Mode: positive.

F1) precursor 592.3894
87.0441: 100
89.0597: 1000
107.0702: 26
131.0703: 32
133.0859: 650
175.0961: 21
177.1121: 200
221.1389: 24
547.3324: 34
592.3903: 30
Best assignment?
Likely formula C26H54O13 ([M+NH4]+, ion C26H58NO13+). Retention time: 2.7 min.
Chance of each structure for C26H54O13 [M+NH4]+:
  CCOCCOCCOCCOCCOCCOCCOCCOCCOCCOCCOCCOCCO (43%)
  OCCOCCOCCOCCOCCOCCCCOCCOCCOCCOCCOCCOCCO (5%)
  something else (52%)
Annotated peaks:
  87.0441 C4H7O2+
  89.0597 C4H9O2+
  133.0859 C6H13O3+
  177.1121 C8H17O4+
  592.3903 C26H58NO13+ precursor

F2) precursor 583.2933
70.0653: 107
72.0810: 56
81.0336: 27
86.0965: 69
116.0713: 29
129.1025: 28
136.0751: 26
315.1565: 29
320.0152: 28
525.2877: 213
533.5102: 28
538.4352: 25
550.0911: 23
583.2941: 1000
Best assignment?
Tentative formulas, best first: C22H43N6O12+ (77% of fragment height). Low-mass fragments fit 129.1025 C6H13N2O+, 86.0965 C5H12N+, 81.0336 C5H5O+, 72.0810 C4H10N+, 70.0653 C4H8N+. Possible markers: 86.0965 (leucine or isoleucine immonium), 70.0653 (proline immonium). Retention time: 2.8 min.

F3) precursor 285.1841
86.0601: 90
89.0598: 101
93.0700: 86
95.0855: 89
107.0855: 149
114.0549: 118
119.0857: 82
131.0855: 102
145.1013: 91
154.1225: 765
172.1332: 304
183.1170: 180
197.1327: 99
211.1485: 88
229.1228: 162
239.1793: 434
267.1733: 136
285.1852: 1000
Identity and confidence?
Tentative composition C19H25O2+. Retention time: 2.8 min.
Annotated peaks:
  93.0700 C7H9+
  95.0855 C7H11+
  107.0855 C8H11+
  119.0857 C9H11+
  131.0855 C10H11+
  145.1013 C11H13+
  183.1170 C14H15+
  197.1327 C15H17+
  211.1485 C16H19+
  229.1228 C15H17O2+
  239.1793 C18H23+
  267.1733 C19H23O+
  285.1852 C19H25O2+ precursor

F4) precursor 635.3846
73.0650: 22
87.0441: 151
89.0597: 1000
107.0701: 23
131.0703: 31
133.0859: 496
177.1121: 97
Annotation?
Likely HO-PEG14-OH, OCCOCCOCCOCCOCCOCCOCCOCCOCCOCCOCCOCCOCCOCCO (C28H58O15, [M+H]+). Retention time: 2.9 min.
Chance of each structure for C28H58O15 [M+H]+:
  HO-PEG14-OH, OCCOCCOCCOCCOCCOCCOCCOCCOCCOCCOCCOCCOCCOCCO (83%)
  something else (17%)
Annotated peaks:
  87.0441 C4H7O2+
  89.0597 C4H9O2+
  133.0859 C6H13O3+
  177.1121 C8H17O4+

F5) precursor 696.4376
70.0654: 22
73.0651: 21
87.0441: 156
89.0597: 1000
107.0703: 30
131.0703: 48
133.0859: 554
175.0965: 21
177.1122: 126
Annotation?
Likely HO-PEG15-OH, OCCOCCOCCOCCOCCOCCOCCOCCOCCOCCOCCOCCOCCOCCOCCO (C30H62O16, [M+NH4]+). Likely class: Organooxygen compounds. Retention time: 2.9 min.
Chance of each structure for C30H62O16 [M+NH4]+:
  HO-PEG15-OH, OCCOCCOCCOCCOCCOCCOCCOCCOCCOCCOCCOCCOCCOCCOCCO (89%)
  something else (11%)
Annotated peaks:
  87.0441 C4H7O2+
  89.0597 C4H9O2+
  131.0703 C6H11O3+
  133.0859 C6H13O3+
  177.1122 C8H17O4+

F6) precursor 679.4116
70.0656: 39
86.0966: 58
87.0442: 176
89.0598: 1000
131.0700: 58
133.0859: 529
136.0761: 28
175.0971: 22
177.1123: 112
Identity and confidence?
Likely HO-PEG15-OH, OCCOCCOCCOCCOCCOCCOCCOCCOCCOCCOCCOCCOCCOCCOCCO (C30H62O16, [M+H]+). Retention time: 2.9 min.
Chance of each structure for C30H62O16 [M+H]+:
  HO-PEG15-OH, OCCOCCOCCOCCOCCOCCOCCOCCOCCOCCOCCOCCOCCOCCOCCO (86%)
  something else (14%)
Annotated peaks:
  87.0442 C4H7O2+
  89.0598 C4H9O2+
  131.0700 C6H11O3+
  133.0859 C6H13O3+
  177.1123 C8H17O4+

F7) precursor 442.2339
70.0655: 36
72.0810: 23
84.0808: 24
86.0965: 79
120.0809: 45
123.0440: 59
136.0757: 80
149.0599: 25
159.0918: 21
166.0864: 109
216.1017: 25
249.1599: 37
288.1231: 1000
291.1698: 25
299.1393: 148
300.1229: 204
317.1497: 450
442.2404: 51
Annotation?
Tentative composition C24H32N3O5+. This scan alone may not settle the call. Retention time: 2.9 min.
Annotated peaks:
  86.0965 C5H12N+
  120.0809 C8H10N+
  123.0440 C7H7O2+
  136.0757 C8H10NO+
  166.0864 C9H12NO2+
  288.1231 C16H18NO4+
  299.1393 C17H19N2O3+
  300.1229 C17H18NO4+
  317.1497 C17H21N2O4+

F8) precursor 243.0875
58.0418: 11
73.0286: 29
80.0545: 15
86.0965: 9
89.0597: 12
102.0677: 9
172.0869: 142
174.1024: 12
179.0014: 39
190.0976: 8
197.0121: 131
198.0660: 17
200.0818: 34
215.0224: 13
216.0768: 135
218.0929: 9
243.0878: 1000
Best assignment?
Likely lumichrome, Cc1cc2nc3[nH]c(=O)[nH]c(=O)c3nc2cc1C (C12H10N4O2, [M+H]+). Retention time: 3.0 min.
Chance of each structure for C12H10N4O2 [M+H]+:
  lumichrome, Cc1cc2nc3[nH]c(=O)[nH]c(=O)c3nc2cc1C (90%)
  something else (10%)
Annotated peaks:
  73.0286 C3H5O2+
  172.0869 C10H10N3+
  198.0660 C11H8N3O+
  200.0818 C11H10N3O+
  216.0768 C11H10N3O2+
  243.0878 C12H11N4O2+ precursor

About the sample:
Species: Homo sapiens
Mass spectrometer: Q Exactive
Clinical group: rheumatoid arthritis
Treatment: Rox diet
Time: day 0 of diet
Material: feces
Project: Pilot Data - Human Rheumatoid arthritis
Keywords: blood serum, blood plasma, fecal, human, metabolomics
